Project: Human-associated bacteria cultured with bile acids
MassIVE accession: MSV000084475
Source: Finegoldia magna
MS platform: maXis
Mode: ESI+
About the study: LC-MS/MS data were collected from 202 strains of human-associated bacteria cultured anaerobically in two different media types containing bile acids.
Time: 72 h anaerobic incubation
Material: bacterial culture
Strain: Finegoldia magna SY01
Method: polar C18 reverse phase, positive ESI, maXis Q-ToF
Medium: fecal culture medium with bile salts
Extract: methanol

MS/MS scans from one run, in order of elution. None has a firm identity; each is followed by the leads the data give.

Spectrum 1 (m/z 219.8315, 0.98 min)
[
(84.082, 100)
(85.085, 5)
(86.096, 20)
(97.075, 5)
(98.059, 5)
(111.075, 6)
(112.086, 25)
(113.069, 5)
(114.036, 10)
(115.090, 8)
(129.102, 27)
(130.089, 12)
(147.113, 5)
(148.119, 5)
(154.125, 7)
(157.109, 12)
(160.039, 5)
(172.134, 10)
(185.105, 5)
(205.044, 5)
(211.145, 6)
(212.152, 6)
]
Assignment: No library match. No confident formula.

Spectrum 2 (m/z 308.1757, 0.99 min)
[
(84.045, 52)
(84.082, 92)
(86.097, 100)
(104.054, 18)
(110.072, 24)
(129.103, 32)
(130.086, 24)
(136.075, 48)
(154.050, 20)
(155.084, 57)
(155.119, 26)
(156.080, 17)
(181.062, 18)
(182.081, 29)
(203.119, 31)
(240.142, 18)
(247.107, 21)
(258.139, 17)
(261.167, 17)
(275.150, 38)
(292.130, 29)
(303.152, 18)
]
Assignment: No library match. No confident formula. Fragments with one fitting formula: 156.080 C11H10N+, 130.086 C6H12NO2+, 84.082 C5H10N+, 84.045 C4H6NO+. Commonly read as 84.082 (lysine or pipecolate immonium), 84.045 (glutamate or glutamine fragment), though other structures fit.

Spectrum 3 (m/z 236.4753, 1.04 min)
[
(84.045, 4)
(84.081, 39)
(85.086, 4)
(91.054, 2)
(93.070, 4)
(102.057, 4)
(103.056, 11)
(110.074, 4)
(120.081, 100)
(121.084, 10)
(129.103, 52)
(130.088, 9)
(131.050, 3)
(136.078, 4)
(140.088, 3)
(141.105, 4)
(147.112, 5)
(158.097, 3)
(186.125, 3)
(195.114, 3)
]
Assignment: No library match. No confident formula.

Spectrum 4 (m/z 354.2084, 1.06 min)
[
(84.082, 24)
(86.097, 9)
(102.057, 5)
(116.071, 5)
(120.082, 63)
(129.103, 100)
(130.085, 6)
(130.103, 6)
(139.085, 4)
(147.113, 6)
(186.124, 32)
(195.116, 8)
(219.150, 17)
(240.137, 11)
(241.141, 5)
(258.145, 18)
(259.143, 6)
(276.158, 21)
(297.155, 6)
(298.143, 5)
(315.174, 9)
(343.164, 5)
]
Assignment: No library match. No confident formula. Fragments with one fitting formula: 147.113 C6H15N2O2+, 120.082 C8H10N+, 116.071 C5H10NO2+, 84.082 C5H10N+. Commonly read as 120.082 (phenylalanine immonium), 84.082 (lysine or pipecolate immonium), though other structures fit.

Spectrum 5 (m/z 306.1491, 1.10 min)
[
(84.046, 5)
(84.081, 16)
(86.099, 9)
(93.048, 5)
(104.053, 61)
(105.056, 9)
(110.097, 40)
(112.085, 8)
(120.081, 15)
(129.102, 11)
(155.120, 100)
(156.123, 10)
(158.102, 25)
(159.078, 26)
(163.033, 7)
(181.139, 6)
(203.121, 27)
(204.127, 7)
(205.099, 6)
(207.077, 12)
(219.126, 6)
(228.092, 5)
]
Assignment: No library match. No confident formula. Fragments with one fitting formula: 129.102 C6H13N2O+, 120.081 C8H10N+, 110.097 C7H12N+, 84.081 C5H10N+. Commonly read as 84.081 (lysine or pipecolate immonium), though other structures fit.

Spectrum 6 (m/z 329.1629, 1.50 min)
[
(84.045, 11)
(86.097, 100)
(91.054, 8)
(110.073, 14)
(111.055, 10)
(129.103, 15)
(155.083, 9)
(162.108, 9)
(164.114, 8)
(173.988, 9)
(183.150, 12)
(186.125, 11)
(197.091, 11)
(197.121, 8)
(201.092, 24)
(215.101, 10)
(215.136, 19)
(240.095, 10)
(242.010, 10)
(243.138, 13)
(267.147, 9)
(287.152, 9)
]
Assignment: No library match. Candidate ion formulas, none certain: C15H26N2O4P+ (69% of fragment height). Fragments with one fitting formula: 111.055 C5H7N2O+, 91.054 C7H7+, 86.097 C5H12N+, 84.045 C4H6NO+. Commonly read as 86.097 (leucine or isoleucine immonium), though other structures fit.

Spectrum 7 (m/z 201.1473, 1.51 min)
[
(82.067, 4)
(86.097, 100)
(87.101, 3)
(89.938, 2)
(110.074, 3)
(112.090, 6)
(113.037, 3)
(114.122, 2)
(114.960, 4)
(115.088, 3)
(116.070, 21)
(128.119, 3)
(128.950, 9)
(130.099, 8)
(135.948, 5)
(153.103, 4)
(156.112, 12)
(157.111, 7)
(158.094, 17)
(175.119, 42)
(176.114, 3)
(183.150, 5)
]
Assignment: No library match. No confident formula.

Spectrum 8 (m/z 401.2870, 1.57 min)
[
(84.082, 17)
(86.097, 46) = C5H12N+
(112.087, 18) = C5H10N3+
(116.071, 22) = C5H10NO2+
(131.118, 10) = C6H15N2O+
(148.063, 7) = C6H6N5+
(155.078, 8)
(156.112, 25) = C7H14N3O+
(158.095, 17)
(175.119, 100) = C6H15N4O2+
(199.183, 37)
(229.150, 8)
(230.893, 8)
(239.132, 6)
(266.053, 7)
(271.178, 34)
(272.181, 11)
(321.075, 8)
(366.249, 15) = C18H32N5O3+ (H2O + NH3 lost)
(381.874, 7)
(384.260, 10) = C18H34N5O4+ (NH3 lost)
(401.284, 38) = C18H37N6O4+ precursor
]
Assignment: Likely isoleucylleucylarginine, CCC(C)C(N)C(=O)NC(CC(C)C)C(=O)NC(CCCN=C(N)N)C(=O)O or a close isomer (C18H36N6O4, [M+H]+). Likely class: Polypeptides. Confidence 0.76.
Candidates for C18H36N6O4 [M+H]+, with the chance of each: IIR, CCC(C)C(N)C(=O)NC(C(=O)NC(CCCN=C(N)N)C(=O)O)C(C)CC (0.21); leucylisoleucylarginine, CCC(C)C(NC(=O)C(N)CC(C)C)C(=O)NC(CCCN=C(N)N)C(=O)O (0.17); leucylleucylarginine, CC(C)CC(N)C(=O)NC(CC(C)C)C(=O)NC(CCCN=C(N)N)C(=O)O (0.10); isoleucylleucylarginine, CCC(C)C(N)C(=O)NC(CC(C)C)C(=O)NC(CCCN=C(N)N)C(=O)O (0.05); something else (0.47)

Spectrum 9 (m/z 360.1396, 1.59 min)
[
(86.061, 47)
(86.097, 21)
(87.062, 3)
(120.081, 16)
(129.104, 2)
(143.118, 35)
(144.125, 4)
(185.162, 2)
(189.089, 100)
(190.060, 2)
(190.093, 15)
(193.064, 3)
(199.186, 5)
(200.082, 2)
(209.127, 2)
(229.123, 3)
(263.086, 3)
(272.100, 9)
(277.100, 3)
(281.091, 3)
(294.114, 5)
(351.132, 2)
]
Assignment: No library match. Candidate ion formulas, none certain: C14H22N3O8+ (70% of fragment height). Fragments with one fitting formula: 143.118 C7H15N2O+, 120.081 C8H10N+, 86.097 C5H12N+, 86.061 C4H8NO+. Commonly read as 120.081 (phenylalanine immonium), 86.097 (leucine or isoleucine immonium), though other structures fit.

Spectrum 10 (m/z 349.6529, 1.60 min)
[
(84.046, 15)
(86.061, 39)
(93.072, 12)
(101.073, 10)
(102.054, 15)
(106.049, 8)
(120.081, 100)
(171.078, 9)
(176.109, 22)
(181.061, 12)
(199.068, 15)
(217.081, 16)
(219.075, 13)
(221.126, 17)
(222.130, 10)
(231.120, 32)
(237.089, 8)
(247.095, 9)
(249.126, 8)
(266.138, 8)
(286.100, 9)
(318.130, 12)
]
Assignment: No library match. No confident formula. Fragments with one fitting formula: 120.081 C8H10N+, 102.054 C4H8NO2+, 86.061 C4H8NO+. Commonly read as 120.081 (phenylalanine immonium), though other structures fit.

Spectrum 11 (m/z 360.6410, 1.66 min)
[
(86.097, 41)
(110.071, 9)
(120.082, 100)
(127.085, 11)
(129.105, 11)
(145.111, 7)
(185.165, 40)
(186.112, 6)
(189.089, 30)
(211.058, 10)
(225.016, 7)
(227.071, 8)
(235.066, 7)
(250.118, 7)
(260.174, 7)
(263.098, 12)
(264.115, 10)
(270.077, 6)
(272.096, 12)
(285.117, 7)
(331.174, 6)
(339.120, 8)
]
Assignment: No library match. No confident formula. Fragments with one fitting formula: 86.097 C5H12N+. Commonly read as 86.097 (leucine or isoleucine immonium), though other structures fit.

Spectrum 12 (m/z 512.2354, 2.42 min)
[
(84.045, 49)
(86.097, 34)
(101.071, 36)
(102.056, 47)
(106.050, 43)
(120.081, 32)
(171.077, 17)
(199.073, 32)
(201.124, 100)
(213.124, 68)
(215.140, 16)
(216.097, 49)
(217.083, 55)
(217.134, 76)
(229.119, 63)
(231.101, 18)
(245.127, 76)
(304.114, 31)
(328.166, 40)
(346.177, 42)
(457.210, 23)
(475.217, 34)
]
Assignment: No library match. No confident formula. Fragments with one fitting formula: 120.081 C8H10N+, 106.050 C3H8NO3+, 101.071 C4H9N2O+, 86.097 C5H12N+, 84.045 C4H6NO+. Commonly read as 120.081 (phenylalanine immonium), 86.097 (leucine or isoleucine immonium), 84.045 (glutamate or glutamine fragment), though other structures fit.

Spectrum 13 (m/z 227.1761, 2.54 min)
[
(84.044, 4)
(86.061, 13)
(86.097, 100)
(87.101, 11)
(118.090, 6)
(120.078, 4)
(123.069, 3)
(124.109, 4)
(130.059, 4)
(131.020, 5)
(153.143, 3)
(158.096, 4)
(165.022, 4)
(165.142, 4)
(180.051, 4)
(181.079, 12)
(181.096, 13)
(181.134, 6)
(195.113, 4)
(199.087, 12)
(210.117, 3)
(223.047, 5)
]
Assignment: Ion formula probably C12H23N2O2+.

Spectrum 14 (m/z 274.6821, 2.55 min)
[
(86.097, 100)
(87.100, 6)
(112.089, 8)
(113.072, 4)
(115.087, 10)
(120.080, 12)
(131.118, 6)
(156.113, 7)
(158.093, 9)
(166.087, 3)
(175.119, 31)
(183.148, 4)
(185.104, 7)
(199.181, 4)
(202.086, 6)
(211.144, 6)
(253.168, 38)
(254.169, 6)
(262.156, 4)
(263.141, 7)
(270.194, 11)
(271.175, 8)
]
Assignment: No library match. No confident formula.

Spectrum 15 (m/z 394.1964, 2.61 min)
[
(86.097, 100) = C5H12N+
(87.100, 12)
(120.081, 74) = C8H10N+
(121.085, 14)
(129.102, 5) = C6H13N2O+
(136.075, 17) = C8H10NO+
(149.062, 7)
(155.122, 6)
(157.133, 5) = C8H17N2O+
(166.087, 20) = C9H12NO2+
(172.077, 8) = C11H10NO+
(175.089, 13)
(183.113, 36) = C9H15N2O2+
(200.073, 14)
(200.108, 5) = C13H14NO+
(201.123, 20) = C9H17N2O3+
(203.118, 5) = C12H15N2O+
(221.094, 11)
(229.117, 9) = C10H17N2O4+
(235.110, 17)
(246.080, 8)
(281.113, 13) = C13H17N2O5+
]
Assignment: Ion C19H28N3O6+, likely [M+H]+ of C19H27N3O6; structure open. Confidence 0.96.
Candidates for C19H27N3O6 [M+H]+, with the chance of each: Leu-Asp-Phe, CC(C)CC(N)C(=O)NC(CC(=O)O)C(=O)NC(Cc1ccccc1)C(=O)O (0.30); Ile-Asp-Phe, CCC(C)C(N)C(=O)NC(CC(=O)O)C(=O)NC(Cc1ccccc1)C(=O)O (0.04); something else (0.66)

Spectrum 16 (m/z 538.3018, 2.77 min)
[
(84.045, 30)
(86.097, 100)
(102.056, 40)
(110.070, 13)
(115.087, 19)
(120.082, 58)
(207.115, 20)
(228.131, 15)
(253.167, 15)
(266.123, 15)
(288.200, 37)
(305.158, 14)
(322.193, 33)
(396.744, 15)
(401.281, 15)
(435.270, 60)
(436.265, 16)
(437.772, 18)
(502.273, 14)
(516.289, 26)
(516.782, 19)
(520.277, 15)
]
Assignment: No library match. No confident formula. Fragments with one fitting formula: 115.087 C5H11N2O+, 110.070 C5H8N3+, 102.056 C4H8NO2+, 86.097 C5H12N+, 84.045 C4H6NO+. Commonly read as 86.097 (leucine or isoleucine immonium), 84.045 (glutamate or glutamine fragment), though other structures fit.

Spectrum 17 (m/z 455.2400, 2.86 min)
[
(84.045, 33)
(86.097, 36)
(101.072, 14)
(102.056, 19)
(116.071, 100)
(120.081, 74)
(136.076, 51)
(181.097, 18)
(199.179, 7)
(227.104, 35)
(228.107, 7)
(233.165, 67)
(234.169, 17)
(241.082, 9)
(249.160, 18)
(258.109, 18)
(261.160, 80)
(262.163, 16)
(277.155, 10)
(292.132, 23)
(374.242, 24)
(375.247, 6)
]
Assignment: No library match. Candidate ion formulas, none certain: C22H35N2O8+ (96% of fragment height). Fragments with one fitting formula: 136.076 C8H10NO+, 120.081 C8H10N+, 116.071 C5H10NO2+, 102.056 C4H8NO2+, 101.072 C4H9N2O+, 86.097 C5H12N+, 84.045 C4H6NO+. Commonly read as 136.076 (tyrosine immonium), 120.081 (phenylalanine immonium), 86.097 (leucine or isoleucine immonium), though other structures fit.

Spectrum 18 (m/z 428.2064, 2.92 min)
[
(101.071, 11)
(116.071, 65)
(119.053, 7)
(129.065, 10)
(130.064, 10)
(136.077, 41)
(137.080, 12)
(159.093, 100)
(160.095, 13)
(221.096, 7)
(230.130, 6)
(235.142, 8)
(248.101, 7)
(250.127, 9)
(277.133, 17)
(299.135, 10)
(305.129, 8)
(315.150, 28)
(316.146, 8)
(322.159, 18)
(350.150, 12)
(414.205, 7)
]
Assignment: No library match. No confident formula. Fragments with one fitting formula: 129.065 C5H9N2O2+, 116.071 C5H10NO2+, 101.071 C4H9N2O+.

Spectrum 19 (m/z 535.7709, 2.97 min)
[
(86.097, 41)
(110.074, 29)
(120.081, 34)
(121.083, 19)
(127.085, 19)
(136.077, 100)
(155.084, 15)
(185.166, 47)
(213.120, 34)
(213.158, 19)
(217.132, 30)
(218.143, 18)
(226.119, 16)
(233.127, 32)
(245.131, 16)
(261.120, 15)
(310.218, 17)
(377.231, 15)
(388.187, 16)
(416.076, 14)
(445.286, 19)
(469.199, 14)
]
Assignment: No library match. No confident formula. Fragments with one fitting formula: 120.081 C8H10N+, 86.097 C5H12N+. Commonly read as 120.081 (phenylalanine immonium), 86.097 (leucine or isoleucine immonium), though other structures fit.

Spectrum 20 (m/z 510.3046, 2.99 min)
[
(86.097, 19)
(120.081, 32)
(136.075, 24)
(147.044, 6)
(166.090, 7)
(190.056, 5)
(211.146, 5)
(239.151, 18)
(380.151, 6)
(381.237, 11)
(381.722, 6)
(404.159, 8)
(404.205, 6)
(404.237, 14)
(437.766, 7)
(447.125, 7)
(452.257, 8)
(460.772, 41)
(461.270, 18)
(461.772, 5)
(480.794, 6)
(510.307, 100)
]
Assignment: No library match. No confident formula. Fragments with one fitting formula: 120.081 C8H10N+, 86.097 C5H12N+. Commonly read as 120.081 (phenylalanine immonium), 86.097 (leucine or isoleucine immonium), though other structures fit.

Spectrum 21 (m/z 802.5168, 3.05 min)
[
(86.097, 9) = C5H12N+
(159.092, 9) = C10H11N2+
(166.065, 7) = C12H8N+
(211.145, 11) = C11H19N2O2+
(213.124, 34) = C10H17N2O3+
(223.156, 9)
(229.154, 93) = C11H21N2O3+
(230.155, 11)
(234.122, 12)
(251.150, 83) = C12H19N4O2+
(252.153, 11)
(355.239, 10)
(364.236, 100)
(365.241, 13)
(376.196, 15)
(439.289, 27) = C17H39N6O7+
(440.281, 7)
(546.374, 9)
(552.375, 17)
(574.377, 13)
(575.385, 9)
(802.517, 36) = C40H68N9O8+ precursor
]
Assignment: Tentatively CC(C)CC(N)C(=O)NC(Cc1cnc[nH]1)C(=O)NC(CC(C)C)C(=O)N1CCCC1C(=O)NC(CC(C)C)C(=O)N1CCCC1C(=O)NC(CC(C)C)C(=O)O or a related isomer (C40H67N9O8, [M+H]+). Confidence 0.52.
Candidates for C40H67N9O8 [M+H]+, with the chance of each: CC(C)CC(N)C(=O)NC(Cc1cnc[nH]1)C(=O)NC(CC(C)C)C(=O)N1CCCC1C(=O)NC(CC(C)C)C(=O)N1CCCC1C(=O)NC(CC(C)C)C(=O)O (0.52); something else (0.48)

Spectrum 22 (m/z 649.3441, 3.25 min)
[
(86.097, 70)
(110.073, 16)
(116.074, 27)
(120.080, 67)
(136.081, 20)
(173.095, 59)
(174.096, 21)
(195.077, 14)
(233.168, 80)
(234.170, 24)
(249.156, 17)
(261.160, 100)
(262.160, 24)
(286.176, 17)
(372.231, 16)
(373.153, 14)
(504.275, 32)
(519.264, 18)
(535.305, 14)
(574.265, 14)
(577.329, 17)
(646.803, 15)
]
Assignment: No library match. No confident formula. Fragments with one fitting formula: 120.080 C8H10N+, 86.097 C5H12N+. Commonly read as 120.080 (phenylalanine immonium), 86.097 (leucine or isoleucine immonium), though other structures fit.
